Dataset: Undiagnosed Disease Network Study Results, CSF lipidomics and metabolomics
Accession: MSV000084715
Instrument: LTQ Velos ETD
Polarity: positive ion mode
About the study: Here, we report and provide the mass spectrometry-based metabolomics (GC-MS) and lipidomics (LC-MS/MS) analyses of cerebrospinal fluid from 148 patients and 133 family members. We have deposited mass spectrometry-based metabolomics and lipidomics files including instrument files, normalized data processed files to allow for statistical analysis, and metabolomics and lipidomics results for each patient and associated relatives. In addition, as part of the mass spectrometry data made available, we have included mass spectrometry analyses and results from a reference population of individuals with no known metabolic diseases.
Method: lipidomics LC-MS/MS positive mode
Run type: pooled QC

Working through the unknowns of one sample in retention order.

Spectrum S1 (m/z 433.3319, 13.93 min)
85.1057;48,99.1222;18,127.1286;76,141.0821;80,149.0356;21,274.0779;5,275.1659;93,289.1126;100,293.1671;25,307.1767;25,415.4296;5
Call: Ion formula probably C27H45O4+. A better scan would help confirm this. Some main peaks are unassigned, so the spectrum may be mixed.

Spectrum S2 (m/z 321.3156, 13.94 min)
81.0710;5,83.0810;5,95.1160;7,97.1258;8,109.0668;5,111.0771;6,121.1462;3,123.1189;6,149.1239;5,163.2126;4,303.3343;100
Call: Ion formula C22H41O+; adduct and structure open. A better scan would help confirm this. Some main peaks are unassigned, so the spectrum may be mixed.

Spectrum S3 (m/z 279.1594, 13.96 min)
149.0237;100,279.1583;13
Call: Likely formula C16H22O4 ([M+H]+, ion C16H23O4+). Class: Benzene and substituted derivatives. Estimated probability 0.83.
Assigned peaks: 279.1583 C16H23O4+ (precursor); 149.0237 C8H5O3+
Candidates for C16H22O4 [M+H]+, with the chance of each: Dibutyl phthalate, CCCCOC(=O)c1ccccc1C(=O)OCCCC (34%); Diisobutyl phthalate, CC(C)COC(=O)c1ccccc1C(=O)OCC(C)C (7%); Octyl hydrogen phthalate, CCCCCCCCOC(=O)c1ccccc1C(=O)O (7%); other (52%)

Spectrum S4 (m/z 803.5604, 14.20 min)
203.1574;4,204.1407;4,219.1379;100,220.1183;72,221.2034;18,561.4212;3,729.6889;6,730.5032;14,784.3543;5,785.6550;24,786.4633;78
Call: Ion formula probably C48H73N4O6+. What was isolated is the M+2 isotope of that ion. Estimated probability 0.58.

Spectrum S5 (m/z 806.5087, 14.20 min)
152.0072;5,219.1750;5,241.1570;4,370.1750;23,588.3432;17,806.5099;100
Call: Tentatively CC(C)Cc1cc(Cn2c(=O)n(Cc3cc(CC(C)C)c(O)c(C(C)(C)C)c3)c(=O)n(Cc3cc(CC(C)C)c(O)c(C(C)(C)C)c3)c2=O)cc(C(C)(C)C)c1O or a related isomer (C48H69N3O6, [M+Na]+). Class: Benzene and substituted derivatives. Estimated probability 0.51.
Assigned peaks: 806.5099 C48H69N3NaO6+ (precursor); 370.1750 C18H25N3NaO4+; 241.1570 C15H22NaO+; 219.1750 C15H23O+; 152.0072 C3H3N3NaO3+
Candidates for C48H69N3O6 [M+Na]+, with the chance of each: Irganox 3114, CC(C)(C)c1cc(Cn2c(=O)n(Cc3cc(C(C)(C)C)c(O)c(C(C)(C)C)c3)c(=O)n(Cc3cc(C(C)(C)C)c(O)c(C(C)(C)C)c3)c2=O)cc(C(C)(C)C)c1O (30%); CC(C)Cc1cc(Cn2c(=O)n(Cc3cc(CC(C)C)c(O)c(C(C)(C)C)c3)c(=O)n(Cc3cc(CC(C)C)c(O)c(C(C)(C)C)c3)c2=O)cc(C(C)(C)C)c1O (3%); other (67%)

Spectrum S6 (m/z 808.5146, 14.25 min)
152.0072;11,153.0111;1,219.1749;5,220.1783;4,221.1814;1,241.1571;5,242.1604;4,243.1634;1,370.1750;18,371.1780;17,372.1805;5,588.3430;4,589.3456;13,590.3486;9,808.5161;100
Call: Ion formula probably C48H69N3NaO6+. What was isolated is the M+2 isotope of that ion. Estimated probability 0.66.

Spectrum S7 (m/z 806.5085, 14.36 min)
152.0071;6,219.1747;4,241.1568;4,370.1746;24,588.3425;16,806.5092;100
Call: Tentatively CC(C)Cc1cc(Cn2c(=O)n(Cc3cc(CC(C)C)c(O)c(C(C)(C)C)c3)c(=O)n(Cc3cc(CC(C)C)c(O)c(C(C)(C)C)c3)c2=O)cc(C(C)(C)C)c1O or a related isomer (C48H69N3O6, [M+Na]+). Estimated probability 0.51.
Assigned peaks: 806.5092 C48H69N3NaO6+ (precursor); 370.1746 C18H25N3NaO4+; 241.1568 C15H22NaO+; 219.1747 C15H23O+; 152.0071 C3H3N3NaO3+
Candidates for C48H69N3O6 [M+Na]+, with the chance of each: Irganox 3114, CC(C)(C)c1cc(Cn2c(=O)n(Cc3cc(C(C)(C)C)c(O)c(C(C)(C)C)c3)c(=O)n(Cc3cc(C(C)(C)C)c(O)c(C(C)(C)C)c3)c2=O)cc(C(C)(C)C)c1O (30%); CC(C)Cc1cc(Cn2c(=O)n(Cc3cc(CC(C)C)c(O)c(C(C)(C)C)c3)c(=O)n(Cc3cc(CC(C)C)c(O)c(C(C)(C)C)c3)c2=O)cc(C(C)(C)C)c1O (3%); other (67%)

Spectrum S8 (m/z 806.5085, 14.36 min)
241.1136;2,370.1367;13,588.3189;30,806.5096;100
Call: Likely formula C48H69N3O6 ([M+Na]+, ion C48H69N3NaO6+). Class: Benzene and substituted derivatives. A better scan would help confirm this. Estimated probability 0.75.
Assigned peaks: 806.5096 C48H69N3NaO6+ (precursor); 588.3189 C36H43N3NaO3+; 370.1367 C17H21N3NaO5+
Candidates for C48H69N3O6 [M+Na]+, with the chance of each: Irganox 3114, CC(C)(C)c1cc(Cn2c(=O)n(Cc3cc(C(C)(C)C)c(O)c(C(C)(C)C)c3)c(=O)n(Cc3cc(C(C)(C)C)c(O)c(C(C)(C)C)c3)c2=O)cc(C(C)(C)C)c1O (30%); other (70%)

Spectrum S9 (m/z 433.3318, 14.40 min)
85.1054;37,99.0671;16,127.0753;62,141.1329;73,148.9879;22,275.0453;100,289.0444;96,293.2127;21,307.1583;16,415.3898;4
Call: Low-mass fragments fit 127.0753 C7H11O2+, 99.0671 C3H7N4+. No confident formula. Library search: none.

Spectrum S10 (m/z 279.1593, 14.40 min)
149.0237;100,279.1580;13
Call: Tentatively Dibutyl phthalate, CCCCOC(=O)c1ccccc1C(=O)OCCCC or a related isomer (C16H22O4, [M+H]+). Estimated probability 0.52.
Assigned peaks: 279.1580 C16H23O4+ (precursor); 149.0237 C8H5O3+
Candidates for C16H22O4 [M+H]+, with the chance of each: Dibutyl phthalate, CCCCOC(=O)c1ccccc1C(=O)OCCCC (52%); Diisobutyl phthalate, CC(C)COC(=O)c1ccccc1C(=O)OCC(C)C (7%); MEHP, CCCCC(CC)COC(=O)c1ccccc1C(=O)O (5%); other (36%)

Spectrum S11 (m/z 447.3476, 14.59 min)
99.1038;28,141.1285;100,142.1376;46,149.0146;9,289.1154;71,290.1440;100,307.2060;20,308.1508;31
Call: Ion formula probably C28H47O4+. Some main peaks are unassigned, so the spectrum may be mixed.

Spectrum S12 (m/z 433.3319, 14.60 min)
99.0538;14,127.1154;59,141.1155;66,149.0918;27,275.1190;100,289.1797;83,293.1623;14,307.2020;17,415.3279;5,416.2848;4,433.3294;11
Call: Ion formula probably C27H45O4+. Some main peaks are unassigned, so the spectrum may be mixed.

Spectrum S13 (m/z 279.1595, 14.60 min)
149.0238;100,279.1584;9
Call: Tentatively Dibutyl phthalate, CCCCOC(=O)c1ccccc1C(=O)OCCCC or a related isomer (C16H22O4, [M+H]+). Estimated probability 0.52.
Assigned peaks: 279.1584 C16H23O4+ (precursor); 149.0238 C8H5O3+
Candidates for C16H22O4 [M+H]+, with the chance of each: Dibutyl phthalate, CCCCOC(=O)c1ccccc1C(=O)OCCCC (52%); Diisobutyl phthalate, CC(C)COC(=O)c1ccccc1C(=O)OCC(C)C (7%); Octyl hydrogen phthalate, CCCCCCCCOC(=O)c1ccccc1C(=O)O (5%); other (36%)

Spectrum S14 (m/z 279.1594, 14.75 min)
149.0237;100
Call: Tentatively Dibutyl phthalate, CCCCOC(=O)c1ccccc1C(=O)OCCCC or a related isomer (C16H22O4, [M+H]+). Estimated probability 0.53.
Assigned peaks: 149.0237 C8H5O3+
Candidates for C16H22O4 [M+H]+, with the chance of each: Dibutyl phthalate, CCCCOC(=O)c1ccccc1C(=O)OCCCC (37%); Octyl hydrogen phthalate, CCCCCCCCOC(=O)c1ccccc1C(=O)O (7%); Diisobutyl phthalate, CC(C)COC(=O)c1ccccc1C(=O)OCC(C)C (6%); other (50%)

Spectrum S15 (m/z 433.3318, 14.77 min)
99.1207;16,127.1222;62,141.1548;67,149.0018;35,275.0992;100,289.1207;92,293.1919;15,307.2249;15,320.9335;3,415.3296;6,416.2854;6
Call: Ion formula probably C27H45O4+. A better scan would help confirm this. Some main peaks are unassigned, so the spectrum may be mixed.
